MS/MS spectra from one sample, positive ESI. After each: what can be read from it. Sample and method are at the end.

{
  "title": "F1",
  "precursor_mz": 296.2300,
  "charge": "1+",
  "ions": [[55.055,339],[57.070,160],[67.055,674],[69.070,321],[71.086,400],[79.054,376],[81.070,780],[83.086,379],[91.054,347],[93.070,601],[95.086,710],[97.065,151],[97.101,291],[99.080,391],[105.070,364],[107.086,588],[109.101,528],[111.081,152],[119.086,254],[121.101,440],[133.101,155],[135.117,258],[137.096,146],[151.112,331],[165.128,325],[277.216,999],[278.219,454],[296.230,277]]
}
C18H31O3+; most likely C18H30O3 as [M+H]+. No structure assigned. The selected precursor is its M+1 isotope peak. (p = 0.86). Eluted at 242 s.

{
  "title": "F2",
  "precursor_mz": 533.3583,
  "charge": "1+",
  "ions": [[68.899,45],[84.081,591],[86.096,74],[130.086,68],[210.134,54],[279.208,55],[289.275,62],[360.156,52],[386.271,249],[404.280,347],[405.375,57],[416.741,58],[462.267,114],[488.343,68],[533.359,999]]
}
Tentative composition C30H49N2O6+. (p = 0.72). Eluted at 243 s.

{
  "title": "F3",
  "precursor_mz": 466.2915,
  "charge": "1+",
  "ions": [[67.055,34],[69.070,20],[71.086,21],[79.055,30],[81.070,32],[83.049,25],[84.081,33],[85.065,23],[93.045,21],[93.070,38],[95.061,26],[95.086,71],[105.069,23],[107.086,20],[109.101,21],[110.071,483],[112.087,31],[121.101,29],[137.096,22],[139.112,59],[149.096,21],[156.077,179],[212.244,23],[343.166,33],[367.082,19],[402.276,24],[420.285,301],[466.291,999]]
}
Precursor loses CH2O2 to 420.285. Fragments with one fitting formula: 139.112 C9H15O+, 110.071 C5H8N3+, 95.086 C7H11+, 93.070 C7H9+, 67.055 C5H7+. Ranked ion formulas (unconfirmed): C24H40N3O6+ (score 0.43, explains 93%). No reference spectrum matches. Eluted at 232 s.

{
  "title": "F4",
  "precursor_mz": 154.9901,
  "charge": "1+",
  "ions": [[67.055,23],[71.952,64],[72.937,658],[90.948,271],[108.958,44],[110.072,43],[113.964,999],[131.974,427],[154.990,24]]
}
Reads as inorganic or metal-containing ion. (p = 0.80). Eluted at 230 s.

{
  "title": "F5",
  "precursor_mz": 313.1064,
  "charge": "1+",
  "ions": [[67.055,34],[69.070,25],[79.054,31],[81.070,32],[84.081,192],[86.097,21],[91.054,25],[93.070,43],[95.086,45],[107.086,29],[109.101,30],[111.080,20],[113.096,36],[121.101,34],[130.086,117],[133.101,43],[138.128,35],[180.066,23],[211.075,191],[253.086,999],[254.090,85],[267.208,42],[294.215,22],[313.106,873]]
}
Precursor loses C2H4O2 to 253.086. Fragments with one fitting formula: 130.086 C6H12NO2+, 84.081 C5H10N+. Ranked ion formulas (unconfirmed): C10H21N2O7S+ (score 0.34, explains 91%). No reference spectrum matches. Eluted at 234 s.

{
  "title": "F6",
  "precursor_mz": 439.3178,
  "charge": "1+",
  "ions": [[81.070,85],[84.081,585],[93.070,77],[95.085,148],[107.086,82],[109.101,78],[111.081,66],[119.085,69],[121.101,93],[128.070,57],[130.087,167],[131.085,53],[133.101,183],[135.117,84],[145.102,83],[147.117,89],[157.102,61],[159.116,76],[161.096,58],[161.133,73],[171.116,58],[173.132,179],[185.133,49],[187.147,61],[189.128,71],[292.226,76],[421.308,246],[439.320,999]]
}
Precursor loses H2O to 421.308. Fragments with one fitting formula: 173.132 C13H17+, 133.101 C10H13+, 130.087 C6H12NO2+, 95.085 C7H11+, 84.081 C5H10N+. No confident formula. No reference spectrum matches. Eluted at 237 s.

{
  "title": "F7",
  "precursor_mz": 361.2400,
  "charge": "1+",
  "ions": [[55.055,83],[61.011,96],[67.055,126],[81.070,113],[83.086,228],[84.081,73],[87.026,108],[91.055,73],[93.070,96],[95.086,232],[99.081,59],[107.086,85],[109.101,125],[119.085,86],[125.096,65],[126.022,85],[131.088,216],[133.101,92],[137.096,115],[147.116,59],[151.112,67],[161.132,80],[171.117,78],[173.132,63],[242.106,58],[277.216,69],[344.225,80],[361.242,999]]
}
Fragments with one fitting formula: 137.096 C9H13O+, 109.101 C8H13+, 95.086 C7H11+, 83.086 C6H11+, 67.055 C5H7+. No confident formula. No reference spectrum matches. Eluted at 237 s.

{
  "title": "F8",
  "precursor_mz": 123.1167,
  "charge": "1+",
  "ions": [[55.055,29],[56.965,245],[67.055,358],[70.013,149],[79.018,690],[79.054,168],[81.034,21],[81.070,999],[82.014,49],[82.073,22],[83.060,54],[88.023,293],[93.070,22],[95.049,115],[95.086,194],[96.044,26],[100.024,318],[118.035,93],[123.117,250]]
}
Precursor loses C2H4 to 95.086, C3H6 to 81.070, C4H8 to 67.055. Fragment formulas: 81.070 C6H9+, 67.055 C5H7+. Ion formula C9H15+; adduct and structure open. May be an in-source fragment. Eluted at 244 s.

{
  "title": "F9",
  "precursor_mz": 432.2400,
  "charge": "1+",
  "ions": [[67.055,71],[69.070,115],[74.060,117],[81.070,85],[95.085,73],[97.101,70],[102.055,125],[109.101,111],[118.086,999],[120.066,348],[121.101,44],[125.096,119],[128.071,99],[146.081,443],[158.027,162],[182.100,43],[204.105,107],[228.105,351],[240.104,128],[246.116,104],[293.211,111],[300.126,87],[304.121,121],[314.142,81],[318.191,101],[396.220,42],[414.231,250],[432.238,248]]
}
Precursor loses H2O to 414.231. Ranked ion formulas (unconfirmed): C21H38NO6S+ (score 0.85, explains 100%). Top candidate: [M+H]+ of C21H37NO6S. Assuming C21H38NO6S+: main product ions: 228.105 C11H18NO2S+, 146.081 C6H12NO3+, 118.086 C5H12NO2+. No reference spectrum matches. Eluted at 240 s.

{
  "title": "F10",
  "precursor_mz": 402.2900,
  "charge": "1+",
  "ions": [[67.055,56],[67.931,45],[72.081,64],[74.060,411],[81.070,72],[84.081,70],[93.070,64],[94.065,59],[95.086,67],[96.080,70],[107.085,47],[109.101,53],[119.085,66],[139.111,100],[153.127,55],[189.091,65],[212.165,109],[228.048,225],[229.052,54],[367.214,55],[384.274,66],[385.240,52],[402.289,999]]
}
Fragments with one fitting formula: 96.080 C6H10N+, 95.086 C7H11+, 84.081 C5H10N+, 81.070 C6H9+, 74.060 C3H8NO+. No confident formula. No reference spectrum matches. Eluted at 234 s.

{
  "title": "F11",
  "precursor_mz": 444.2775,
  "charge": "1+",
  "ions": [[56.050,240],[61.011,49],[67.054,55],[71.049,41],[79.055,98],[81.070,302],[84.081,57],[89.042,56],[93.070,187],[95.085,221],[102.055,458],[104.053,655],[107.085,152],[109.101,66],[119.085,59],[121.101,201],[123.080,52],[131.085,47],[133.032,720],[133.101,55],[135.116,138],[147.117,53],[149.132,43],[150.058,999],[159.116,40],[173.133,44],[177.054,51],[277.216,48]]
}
Fragments with one fitting formula: 121.101 C9H13+, 102.055 C4H8NO2+, 95.085 C7H11+, 81.070 C6H9+, 56.050 C3H6N+. Ranked ion formulas (unconfirmed): C23H42NO5S+ (score 0.88, explains 100%). Top candidate: [M+H]+ of C23H41NO5S. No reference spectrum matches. Eluted at 231 s.

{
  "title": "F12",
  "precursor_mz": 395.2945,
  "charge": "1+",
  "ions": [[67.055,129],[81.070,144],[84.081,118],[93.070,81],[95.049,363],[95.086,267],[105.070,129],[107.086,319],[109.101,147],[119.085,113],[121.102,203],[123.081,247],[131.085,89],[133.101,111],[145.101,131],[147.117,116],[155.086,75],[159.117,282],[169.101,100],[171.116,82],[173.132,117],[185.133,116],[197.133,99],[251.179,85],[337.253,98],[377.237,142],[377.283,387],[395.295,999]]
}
Precursor loses H2O to 377.283. Fragments with one fitting formula: 159.117 C12H15+, 123.081 C8H11O+, 107.086 C8H11+, 95.086 C7H11+, 95.049 C6H7O+. No confident formula. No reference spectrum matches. Eluted at 240 s.

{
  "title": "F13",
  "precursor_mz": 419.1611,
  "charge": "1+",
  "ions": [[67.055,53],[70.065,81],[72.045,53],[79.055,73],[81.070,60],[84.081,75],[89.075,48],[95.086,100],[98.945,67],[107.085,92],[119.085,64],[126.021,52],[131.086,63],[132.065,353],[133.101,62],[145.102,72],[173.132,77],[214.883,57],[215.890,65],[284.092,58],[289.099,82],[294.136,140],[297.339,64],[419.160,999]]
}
C19H28N2NaO5S+; most likely C19H28N2O5S as [M+Na]+. No structure assigned. This scan alone may not settle the call. (p = 0.88). Eluted at 233 s.
Structure candidates for C19H28N2O5S [M+Na]+, most likely first: CC(C)(CO)C(O)C(=O)NCCC(=O)NCCSC(=O)Cc1ccccc1 (in silico) 17%; something else 83%

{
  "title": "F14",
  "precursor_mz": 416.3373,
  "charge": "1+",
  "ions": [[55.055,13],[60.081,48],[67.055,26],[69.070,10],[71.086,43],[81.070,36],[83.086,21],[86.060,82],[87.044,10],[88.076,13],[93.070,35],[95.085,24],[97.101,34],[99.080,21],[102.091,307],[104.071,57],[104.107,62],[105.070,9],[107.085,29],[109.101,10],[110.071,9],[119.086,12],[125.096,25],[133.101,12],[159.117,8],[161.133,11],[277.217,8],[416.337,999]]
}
Tentative composition C23H46NO5+. (p = 0.85). Eluted at 241 s.

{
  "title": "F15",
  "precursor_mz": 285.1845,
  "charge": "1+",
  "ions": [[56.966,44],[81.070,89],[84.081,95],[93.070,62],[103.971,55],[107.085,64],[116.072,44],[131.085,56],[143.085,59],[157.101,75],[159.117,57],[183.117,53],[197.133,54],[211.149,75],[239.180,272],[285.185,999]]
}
Precursor loses CH2O2 to 239.180. Fragments with one fitting formula: 157.101 C12H13+, 107.085 C8H11+, 93.070 C7H9+, 84.081 C5H10N+, 81.070 C6H9+. No confident formula. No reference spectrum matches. Eluted at 236 s.

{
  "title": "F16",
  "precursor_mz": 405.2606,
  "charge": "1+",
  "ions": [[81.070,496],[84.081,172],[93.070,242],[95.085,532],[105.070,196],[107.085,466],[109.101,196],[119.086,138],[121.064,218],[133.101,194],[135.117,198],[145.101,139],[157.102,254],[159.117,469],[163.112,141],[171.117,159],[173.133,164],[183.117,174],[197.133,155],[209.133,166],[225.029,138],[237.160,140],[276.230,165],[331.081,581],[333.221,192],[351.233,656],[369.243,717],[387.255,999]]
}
Fragments with one fitting formula: 159.117 C12H15+, 157.102 C12H13+, 107.085 C8H11+, 95.085 C7H11+, 81.070 C6H9+. No confident formula. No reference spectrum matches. Eluted at 240 s.

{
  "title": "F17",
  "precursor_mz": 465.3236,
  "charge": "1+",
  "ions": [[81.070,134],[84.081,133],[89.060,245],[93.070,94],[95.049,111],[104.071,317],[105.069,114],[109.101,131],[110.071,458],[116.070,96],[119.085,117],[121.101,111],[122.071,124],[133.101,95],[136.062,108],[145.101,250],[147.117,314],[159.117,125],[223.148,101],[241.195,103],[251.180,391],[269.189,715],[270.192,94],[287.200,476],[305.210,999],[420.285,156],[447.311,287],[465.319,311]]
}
Fragments with one fitting formula: 147.117 C11H15+, 145.101 C11H13+, 110.071 C5H8N3+, 104.071 C4H10NO2+, 89.060 C4H9O2+. Ranked ion formulas (unconfirmed): C26H46N2O3P+ (score 0.20, explains 80%). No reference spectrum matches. Eluted at 230 s.

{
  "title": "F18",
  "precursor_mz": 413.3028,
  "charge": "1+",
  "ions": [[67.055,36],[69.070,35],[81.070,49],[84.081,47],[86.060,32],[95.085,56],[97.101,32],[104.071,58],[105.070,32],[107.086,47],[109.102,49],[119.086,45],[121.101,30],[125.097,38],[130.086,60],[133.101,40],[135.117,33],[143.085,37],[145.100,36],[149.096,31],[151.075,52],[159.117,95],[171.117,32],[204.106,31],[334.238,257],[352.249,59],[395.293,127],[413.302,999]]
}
Precursor loses H2O to 395.293. Fragments with one fitting formula: 159.117 C12H15+, 130.086 C6H12NO2+, 109.102 C8H13+, 104.071 C4H10NO2+, 95.085 C7H11+. No confident formula. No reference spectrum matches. Eluted at 236 s.

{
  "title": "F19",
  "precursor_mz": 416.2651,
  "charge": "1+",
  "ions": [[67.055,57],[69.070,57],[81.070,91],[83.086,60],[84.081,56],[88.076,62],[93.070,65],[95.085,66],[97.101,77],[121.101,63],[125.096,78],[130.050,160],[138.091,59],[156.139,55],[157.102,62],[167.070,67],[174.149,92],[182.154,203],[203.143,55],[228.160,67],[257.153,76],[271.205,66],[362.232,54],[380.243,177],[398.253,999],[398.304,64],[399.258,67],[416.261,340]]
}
Precursor loses 2 H2O to 380.243. Fragments: 398.253 C21H36NO6+, 380.243 C21H34NO5+, 182.154 C11H20NO+, 130.050 C5H8NO3+. Tentative composition C21H38NO7+. (p = 0.50). Eluted at 236 s.

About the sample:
Source: Mus musculus
Mass spectrometer: Q Exactive
Sample: time: post stress; extract: methanol-water (1:1); latitude and longitude as deposited: 42.06 N, 87.67 W; method: C18 reverse phase, positive mode, Q Exactive; strain: C57BL/6N; treatment: MV; material: stool; sleep: sleep deprivation
Project: ONR Primary - Stool
